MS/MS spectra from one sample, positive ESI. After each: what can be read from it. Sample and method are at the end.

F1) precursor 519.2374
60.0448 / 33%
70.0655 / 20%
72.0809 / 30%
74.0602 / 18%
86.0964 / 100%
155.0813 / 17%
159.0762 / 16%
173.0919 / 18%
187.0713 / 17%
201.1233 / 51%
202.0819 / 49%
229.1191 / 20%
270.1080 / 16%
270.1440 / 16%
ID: Fragments with one fitting formula: 159.0762 C6H11N2O3+, 86.0964 C5H12N+, 74.0602 C3H8NO+, 72.0809 C4H10N+, 70.0655 C4H8N+, 60.0448 C2H6NO+. Formula: undetermined. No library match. tR 0.8 min.

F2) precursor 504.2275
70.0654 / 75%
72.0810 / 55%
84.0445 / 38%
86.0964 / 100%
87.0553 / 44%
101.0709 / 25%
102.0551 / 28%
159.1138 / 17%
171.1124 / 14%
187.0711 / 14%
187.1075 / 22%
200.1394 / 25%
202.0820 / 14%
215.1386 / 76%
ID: Fragments with one fitting formula: 102.0551 C4H8NO2+, 101.0709 C4H9N2O+, 87.0553 C3H7N2O+, 86.0964 C5H12N+, 84.0445 C4H6NO+, 72.0810 C4H10N+, 70.0654 C4H8N+. Formula: undetermined. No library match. tR 0.8 min.

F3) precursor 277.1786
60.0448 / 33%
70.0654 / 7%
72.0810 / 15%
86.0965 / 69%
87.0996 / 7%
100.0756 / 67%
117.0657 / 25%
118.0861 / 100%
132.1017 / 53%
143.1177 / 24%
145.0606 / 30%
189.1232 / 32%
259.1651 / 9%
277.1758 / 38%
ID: Fragments with one fitting formula: 86.0965 C5H12N+, 72.0810 C4H10N+, 70.0654 C4H8N+, 60.0448 C2H6NO+. Formula: undetermined. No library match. tR 0.9 min.

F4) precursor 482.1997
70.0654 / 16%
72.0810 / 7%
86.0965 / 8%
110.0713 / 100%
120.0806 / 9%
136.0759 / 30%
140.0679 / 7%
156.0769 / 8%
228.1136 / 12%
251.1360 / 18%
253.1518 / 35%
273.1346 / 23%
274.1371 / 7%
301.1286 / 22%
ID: Fragments with one fitting formula: 136.0759 C8H10NO+, 120.0806 C8H10N+, 86.0965 C5H12N+, 72.0810 C4H10N+, 70.0654 C4H8N+. Formula: undetermined. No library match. tR 0.8 min.

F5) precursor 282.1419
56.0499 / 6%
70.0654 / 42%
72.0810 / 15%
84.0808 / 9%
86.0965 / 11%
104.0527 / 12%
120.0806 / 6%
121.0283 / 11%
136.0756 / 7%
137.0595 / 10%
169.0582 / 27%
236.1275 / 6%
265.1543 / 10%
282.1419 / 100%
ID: Likely formula C11H21N3O4 ([M+Na]+, ion C11H21N3NaO4+). A better scan would help confirm this. tR 0.8 min.
Fragment ions: 56.0499: C3H6N+; 70.0654: C4H8N+; 72.0810: C4H10N+; 84.0808: C5H10N+; 86.0965: C5H12N+; 120.0806: C8H10N+; 121.0283: C7H5O2+; 136.0756: C8H10NO+; 137.0595: C8H9O2+; 169.0582: C5H10N2NaO3+; 282.1419: C11H21N3NaO4+ precursor

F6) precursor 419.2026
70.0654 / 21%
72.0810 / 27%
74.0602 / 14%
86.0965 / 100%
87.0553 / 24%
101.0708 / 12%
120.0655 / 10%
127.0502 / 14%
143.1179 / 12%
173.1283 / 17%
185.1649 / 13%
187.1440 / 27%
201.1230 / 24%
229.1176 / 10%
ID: Fragments with one fitting formula: 143.1179 C7H15N2O+, 120.0655 C4H10NO3+, 101.0708 C4H9N2O+, 87.0553 C3H7N2O+, 86.0965 C5H12N+, 74.0602 C3H8NO+, 72.0810 C4H10N+, 70.0654 C4H8N+. Ranked ion formulas (unconfirmed): C18H31N2O9+, score 0.15. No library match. tR 0.8 min.

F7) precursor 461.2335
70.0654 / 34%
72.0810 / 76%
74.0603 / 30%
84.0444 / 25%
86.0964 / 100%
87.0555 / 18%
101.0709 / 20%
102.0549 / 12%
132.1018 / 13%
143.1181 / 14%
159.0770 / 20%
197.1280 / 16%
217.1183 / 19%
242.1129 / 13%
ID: Fragments with one fitting formula: 143.1181 C7H15N2O+, 102.0549 C4H8NO2+, 101.0709 C4H9N2O+, 87.0555 C3H7N2O+, 86.0964 C5H12N+, 84.0444 C4H6NO+, 74.0603 C3H8NO+, 72.0810 C4H10N+, 70.0654 C4H8N+. Formula: undetermined. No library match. tR 0.9 min.

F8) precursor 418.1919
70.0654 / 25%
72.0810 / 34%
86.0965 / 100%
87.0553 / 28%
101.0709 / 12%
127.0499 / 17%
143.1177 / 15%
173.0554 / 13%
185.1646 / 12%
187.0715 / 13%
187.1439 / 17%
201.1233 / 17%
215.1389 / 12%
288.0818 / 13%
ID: Fragments with one fitting formula: 173.0554 C6H9N2O4+, 127.0499 C5H7N2O2+, 101.0709 C4H9N2O+, 87.0553 C3H7N2O+, 86.0965 C5H12N+, 72.0810 C4H10N+, 70.0654 C4H8N+. Formula: undetermined. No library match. tR 0.8 min.

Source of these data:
Sample origin: Mus musculus
MS platform: Q Exactive
Preparation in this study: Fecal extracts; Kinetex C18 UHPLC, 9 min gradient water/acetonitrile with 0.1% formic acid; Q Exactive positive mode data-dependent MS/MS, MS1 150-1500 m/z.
Method: C18 UHPLC, Q Exactive, positive mode
Strain: C57BL/6N
Material: feces
Study: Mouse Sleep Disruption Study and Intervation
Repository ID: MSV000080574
